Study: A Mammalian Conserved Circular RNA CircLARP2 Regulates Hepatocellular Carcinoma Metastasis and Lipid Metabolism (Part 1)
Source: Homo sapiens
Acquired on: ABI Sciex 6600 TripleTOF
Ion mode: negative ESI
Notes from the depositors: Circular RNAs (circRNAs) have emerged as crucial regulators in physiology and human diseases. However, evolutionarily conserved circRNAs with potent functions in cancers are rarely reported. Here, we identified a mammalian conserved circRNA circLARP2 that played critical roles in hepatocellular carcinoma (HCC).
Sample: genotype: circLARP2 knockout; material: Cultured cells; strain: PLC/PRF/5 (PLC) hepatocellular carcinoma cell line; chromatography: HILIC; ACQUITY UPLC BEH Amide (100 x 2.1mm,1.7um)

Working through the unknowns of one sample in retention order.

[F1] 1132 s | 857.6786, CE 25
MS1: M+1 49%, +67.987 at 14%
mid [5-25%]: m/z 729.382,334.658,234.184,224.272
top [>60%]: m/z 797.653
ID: Best ion formula, uncertain: C48H94N2O8P-.

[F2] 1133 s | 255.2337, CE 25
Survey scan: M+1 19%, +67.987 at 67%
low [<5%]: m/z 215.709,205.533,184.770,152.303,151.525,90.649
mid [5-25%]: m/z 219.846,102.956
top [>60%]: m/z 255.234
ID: Best ion formula, uncertain: C16H31O2-. A better scan would help confirm this.

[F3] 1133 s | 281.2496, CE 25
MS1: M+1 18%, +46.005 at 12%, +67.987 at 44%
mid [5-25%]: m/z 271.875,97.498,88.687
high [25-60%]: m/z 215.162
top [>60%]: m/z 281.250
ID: Best ion formula, uncertain: C18H33O2-. A better scan would help confirm this.

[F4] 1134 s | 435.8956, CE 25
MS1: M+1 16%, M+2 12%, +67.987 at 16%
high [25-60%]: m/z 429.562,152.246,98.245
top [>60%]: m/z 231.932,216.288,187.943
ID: Likely inorganic or metal-containing ion. A better scan would help confirm this. Estimated probability 0.78.

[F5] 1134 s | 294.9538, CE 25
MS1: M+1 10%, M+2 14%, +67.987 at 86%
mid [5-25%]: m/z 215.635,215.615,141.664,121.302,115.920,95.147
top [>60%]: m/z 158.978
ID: Likely inorganic or metal-containing ion. A better scan would help confirm this. Estimated probability 0.78.

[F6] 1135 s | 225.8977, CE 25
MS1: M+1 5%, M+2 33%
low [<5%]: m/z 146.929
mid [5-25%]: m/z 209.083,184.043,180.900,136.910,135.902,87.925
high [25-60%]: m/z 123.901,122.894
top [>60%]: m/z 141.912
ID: Likely inorganic or metal-containing ion. Estimated probability 0.80.

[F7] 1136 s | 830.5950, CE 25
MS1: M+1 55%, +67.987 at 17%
mid [5-25%]: m/z 634.733,256.184,226.972,217.869,165.792,158.879,153.936
high [25-60%]: m/z 770.580
top [>60%]: m/z 281.249 [C18H33O2-]
ID: Probably PC 36:2, C44H84NO8P, as [M+HCOO]-. Estimated probability 0.82.

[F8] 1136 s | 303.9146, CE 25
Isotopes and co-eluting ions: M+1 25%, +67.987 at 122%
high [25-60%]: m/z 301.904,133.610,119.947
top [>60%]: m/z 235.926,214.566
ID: Likely inorganic or metal-containing ion. A better scan would help confirm this. Estimated probability 0.78.

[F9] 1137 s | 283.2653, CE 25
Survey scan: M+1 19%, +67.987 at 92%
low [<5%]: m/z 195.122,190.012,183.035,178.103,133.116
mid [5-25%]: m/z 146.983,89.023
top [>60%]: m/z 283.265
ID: Best ion formula, uncertain: C18H35O2-.

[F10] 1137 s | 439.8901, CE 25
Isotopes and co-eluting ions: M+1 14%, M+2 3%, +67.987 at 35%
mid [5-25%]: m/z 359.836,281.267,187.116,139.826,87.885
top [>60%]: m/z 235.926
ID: Likely inorganic or metal-containing ion. Estimated probability 0.65.

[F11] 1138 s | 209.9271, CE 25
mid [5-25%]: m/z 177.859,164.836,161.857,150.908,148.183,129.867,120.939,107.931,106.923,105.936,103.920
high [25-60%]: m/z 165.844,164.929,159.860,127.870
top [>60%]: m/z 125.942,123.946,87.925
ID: Likely inorganic or metal-containing ion. Estimated probability 0.80.

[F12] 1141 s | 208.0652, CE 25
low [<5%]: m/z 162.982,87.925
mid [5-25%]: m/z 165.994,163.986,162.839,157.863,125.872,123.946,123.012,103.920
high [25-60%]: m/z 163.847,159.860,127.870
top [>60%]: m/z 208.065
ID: Likely inorganic or metal-containing ion. Estimated probability 0.80. The spectrum may be mixed.

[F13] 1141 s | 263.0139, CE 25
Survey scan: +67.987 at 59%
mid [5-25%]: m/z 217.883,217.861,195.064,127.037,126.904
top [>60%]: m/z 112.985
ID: Likely inorganic or metal-containing ion. Estimated probability 0.80.

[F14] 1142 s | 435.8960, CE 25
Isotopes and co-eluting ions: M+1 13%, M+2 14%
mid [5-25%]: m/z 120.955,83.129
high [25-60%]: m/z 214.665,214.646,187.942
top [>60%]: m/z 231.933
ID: Likely inorganic or metal-containing ion. A better scan would help confirm this. Estimated probability 0.78.

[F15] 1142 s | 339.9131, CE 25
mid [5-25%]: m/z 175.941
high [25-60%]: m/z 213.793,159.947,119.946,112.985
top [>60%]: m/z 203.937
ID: Likely inorganic or metal-containing ion. Estimated probability 0.80. The spectrum may be mixed.
